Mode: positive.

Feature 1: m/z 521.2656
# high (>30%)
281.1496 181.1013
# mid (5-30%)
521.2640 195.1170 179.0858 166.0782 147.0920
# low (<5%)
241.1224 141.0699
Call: Small ions: 147.0920 C9H11N2+. Formula candidates: C30H37N2O6+, score 0.40. RT = 217 s

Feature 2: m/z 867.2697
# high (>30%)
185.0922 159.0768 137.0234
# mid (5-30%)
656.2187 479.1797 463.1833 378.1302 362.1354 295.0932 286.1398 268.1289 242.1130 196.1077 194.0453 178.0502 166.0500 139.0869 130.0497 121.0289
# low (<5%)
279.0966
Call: Tentative composition C39H43N6O17+. (p = 0.60). RT = 217 s.
Possible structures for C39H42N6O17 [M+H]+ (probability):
CC1OC(=O)C(NC(=O)CNC(=O)c2cccc(O)c2O)C(C)OC(=O)C(NC(=O)CNC(=O)c2cccc(O)c2O)C(C)OC(=O)C1NC(=O)CNC(=O)c1ccccc1O (in silico) 0.06
CC=C(NC(=O)CNC(=O)c1cccc(O)c1O)C(=O)OC(C)C(NC(=O)CNC(=O)c1cccc(O)c1O)C(=O)OC(C)C(NC(=O)CNC(=O)c1ccccc1O)C(=O)O (in silico) 0.06
something else 0.88
Peaks:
m/z 378.1302 C17H20N3O7+
m/z 362.1354 C17H20N3O6+
m/z 286.1398 C12H20N3O5+
m/z 268.1289 C12H18N3O4+
m/z 242.1130 C10H16N3O4+
m/z 196.1077 C9H14N3O2+
m/z 185.0922 C8H13N2O3+
m/z 178.0502 C9H8NO3+
m/z 166.0500 C8H8NO3+
m/z 159.0768 C6H11N2O3+
m/z 139.0869 C7H11N2O+
m/z 137.0234 C7H5O3+
m/z 130.0497 C5H8NO3+
m/z 121.0289 C7H5O2+

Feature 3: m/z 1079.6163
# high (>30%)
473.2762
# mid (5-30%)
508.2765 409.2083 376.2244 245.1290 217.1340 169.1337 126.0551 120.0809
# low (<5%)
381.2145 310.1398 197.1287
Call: Small ions: 126.0551 C6H8NO2+, 120.0809 C8H10N+. RT = 217 s

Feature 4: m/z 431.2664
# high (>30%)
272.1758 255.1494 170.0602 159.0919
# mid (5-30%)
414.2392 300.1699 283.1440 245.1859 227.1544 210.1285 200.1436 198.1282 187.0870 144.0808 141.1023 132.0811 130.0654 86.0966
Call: [M+H]+ of C23H34N4O4; a weak lead is CCC(C)C(NC(=O)C(N)Cc1c[nH]c2ccccc12)C(=O)NC(CC(C)C)C(=O)O or something close to it. (p = 0.53). RT = 218 s.
Possible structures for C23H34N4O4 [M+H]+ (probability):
CCC(C)C(NC(=O)C(N)Cc1c[nH]c2ccccc12)C(=O)NC(CC(C)C)C(=O)O 0.13
CCC(C)C(NC(=O)C(CC(C)C)NC(=O)C(N)Cc1c[nH]c2ccccc12)C(=O)O 0.11
CCC(C)C(NC(=O)C(NC(=O)C(N)Cc1c[nH]c2ccccc12)C(C)CC)C(=O)O 0.09
CC(C)CC(NC(=O)C(CC(C)C)NC(=O)C(N)Cc1c[nH]c2ccccc12)C(=O)O 0.09
something else 0.58
Peaks:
m/z 414.2392 C23H32N3O4+ loss of NH3
m/z 300.1699 C17H22N3O2+
m/z 283.1440 C17H19N2O2+
m/z 272.1758 C16H22N3O+
m/z 255.1494 C16H19N2O+
m/z 245.1859 C12H25N2O3+
m/z 227.1544 C15H19N2+
m/z 210.1285 C15H16N+
m/z 200.1436 C14H18N+
m/z 198.1282 C14H16N+
m/z 187.0870 C11H11N2O+
m/z 170.0602 C11H8NO+
m/z 159.0919 C10H11N2+
m/z 144.0808 C10H10N+
m/z 141.1023 C7H13N2O+
m/z 132.0811 C9H10N+
m/z 130.0654 C9H8N+
m/z 86.0966 C5H12N+

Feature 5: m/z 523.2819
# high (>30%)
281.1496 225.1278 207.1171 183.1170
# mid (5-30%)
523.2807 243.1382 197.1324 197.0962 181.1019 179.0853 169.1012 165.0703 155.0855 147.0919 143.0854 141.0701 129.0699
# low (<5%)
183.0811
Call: Small ions: 169.1012 C13H13+, 155.0855 C12H11+, 147.0919 C9H11N2+, 143.0854 C11H11+, 141.0701 C11H9+, 129.0699 C10H9+. Formula candidates: C30H39N2O6+, score 0.18. RT = 221 s

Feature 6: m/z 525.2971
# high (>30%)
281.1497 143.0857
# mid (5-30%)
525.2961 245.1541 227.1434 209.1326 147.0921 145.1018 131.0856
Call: Tentative composition C30H41N2O6+. (p = 0.65). RT = 223 s.
Peaks:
m/z 525.2961 C30H41N2O6+ precursor
m/z 281.1497 C14H21N2O4+
m/z 245.1541 C16H21O2+
m/z 227.1434 C16H19O+
m/z 209.1326 C16H17+
m/z 147.0921 C9H11N2+
m/z 145.1018 C11H13+
m/z 143.0857 C11H11+
m/z 131.0856 C10H11+

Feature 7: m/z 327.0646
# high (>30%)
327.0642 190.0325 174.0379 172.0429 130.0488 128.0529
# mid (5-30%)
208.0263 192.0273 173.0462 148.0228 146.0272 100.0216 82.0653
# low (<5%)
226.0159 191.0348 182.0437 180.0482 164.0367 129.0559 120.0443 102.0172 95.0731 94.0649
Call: Small ions: 94.0649 C6H8N+, 82.0653 C5H8N+. RT = 230 s

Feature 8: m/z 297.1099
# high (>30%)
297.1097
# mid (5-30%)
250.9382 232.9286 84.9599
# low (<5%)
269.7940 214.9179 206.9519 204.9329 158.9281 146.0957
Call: Reads as inorganic or metal-containing ion. (p = 0.80). RT = 231 s

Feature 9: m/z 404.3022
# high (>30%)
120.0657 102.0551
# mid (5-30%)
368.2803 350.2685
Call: C21H42NO6+; most likely C21H41NO6 as [M+H]+. No structure assigned. (p = 0.87). RT = 235 s.
Peaks:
m/z 368.2803 C21H38NO4+ loss of 2 H2O
m/z 350.2685 C21H36NO3+ loss of 3 H2O
m/z 120.0657 C4H10NO3+
m/z 102.0551 C4H8NO2+

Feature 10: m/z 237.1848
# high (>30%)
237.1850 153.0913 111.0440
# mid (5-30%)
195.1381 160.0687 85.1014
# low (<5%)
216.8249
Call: Likely CCCCCCc1c(O)cc(CCC)cc1O or a close isomer (C15H24O2, [M+H]+). Class: Benzene and substituted derivatives. (p = 0.75). RT = 243 s.
Possible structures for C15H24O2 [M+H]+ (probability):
CCCCCCc1c(O)cc(CCC)cc1O 0.46
something else 0.54
Peaks:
m/z 237.1850 C15H25O2+ precursor
m/z 195.1381 C12H19O2+ loss of C3H6
m/z 153.0913 C9H13O2+ loss of C6H12
m/z 111.0440 C6H7O2+
m/z 85.1014 C6H13+

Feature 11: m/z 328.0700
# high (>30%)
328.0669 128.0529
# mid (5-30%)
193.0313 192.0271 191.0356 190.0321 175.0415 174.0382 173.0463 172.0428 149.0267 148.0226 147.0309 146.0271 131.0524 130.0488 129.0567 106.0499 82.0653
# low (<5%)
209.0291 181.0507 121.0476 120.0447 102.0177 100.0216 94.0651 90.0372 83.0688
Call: Small ions: 106.0499 C3H8NO3+, 94.0651 C6H8N+, 82.0653 C5H8N+. RT = 244 s

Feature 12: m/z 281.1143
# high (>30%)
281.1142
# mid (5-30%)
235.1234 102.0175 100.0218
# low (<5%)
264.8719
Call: Tentative composition C16H18NaO3+. Another ion of the same compound would help confirm this. RT = 246 s

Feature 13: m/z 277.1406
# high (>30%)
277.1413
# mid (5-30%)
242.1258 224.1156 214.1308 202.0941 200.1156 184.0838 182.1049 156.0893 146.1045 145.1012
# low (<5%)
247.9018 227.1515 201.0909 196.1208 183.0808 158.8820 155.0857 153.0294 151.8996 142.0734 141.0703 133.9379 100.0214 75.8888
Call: Composition C14H22NaO4+; not identified further. Another ion of the same compound would help confirm this. RT = 250 s

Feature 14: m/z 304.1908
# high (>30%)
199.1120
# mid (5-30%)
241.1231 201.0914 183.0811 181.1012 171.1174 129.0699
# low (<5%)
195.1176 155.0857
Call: Formula candidates: C18H26NO3+, score 0.86. Top candidate: [M+H]+ of C18H25NO3. If C18H26NO3+: main product ions: 241.1231 C16H17O2+, 201.0914 C13H13O2+, 199.1120 C14H15O+, 195.1176 C15H15+, 171.1174 C13H15+, 155.0857 C12H11+, 129.0699 C10H9+. RT = 251 s

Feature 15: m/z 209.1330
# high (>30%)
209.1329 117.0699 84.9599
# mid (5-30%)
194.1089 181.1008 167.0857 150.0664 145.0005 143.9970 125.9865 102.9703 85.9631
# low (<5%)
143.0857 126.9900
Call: Tentative composition C16H17+. RT = 260 s

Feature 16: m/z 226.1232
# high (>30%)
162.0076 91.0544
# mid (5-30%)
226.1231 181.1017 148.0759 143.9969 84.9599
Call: Tentative composition C15H16NO+. (p = 0.82). RT = 265 s.
Peaks:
m/z 226.1231 C15H16NO+ precursor
m/z 181.1017 C14H13+ loss of CH3NO
m/z 148.0759 C9H10NO+ loss of C6H6
m/z 91.0544 C7H7+

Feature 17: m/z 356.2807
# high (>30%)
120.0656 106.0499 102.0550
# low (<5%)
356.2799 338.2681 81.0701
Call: Likely the lipid FA 17:1 amide of serine (C20H37NO4, [M+H]+). (p = 0.82). RT = 274 s.
Peaks:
m/z 356.2799 C20H38NO4+ precursor
m/z 338.2681 C20H36NO3+ loss of H2O
m/z 120.0656 C4H10NO3+
m/z 106.0499 C3H8NO3+
m/z 102.0550 C4H8NO2+
m/z 81.0701 C6H9+

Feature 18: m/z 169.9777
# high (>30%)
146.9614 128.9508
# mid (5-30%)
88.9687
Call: Reads as inorganic or metal-containing ion. (p = 0.80). RT = 287 s

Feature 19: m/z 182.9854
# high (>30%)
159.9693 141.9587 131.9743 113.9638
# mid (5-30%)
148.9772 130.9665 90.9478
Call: Reads as inorganic or metal-containing ion. (p = 0.80). RT = 289 s

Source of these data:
The study covers: Pseudomonas, Bacillus
MS platform: Q Exactive
Time: 72 hours
Study: Pseud Bac timecourse
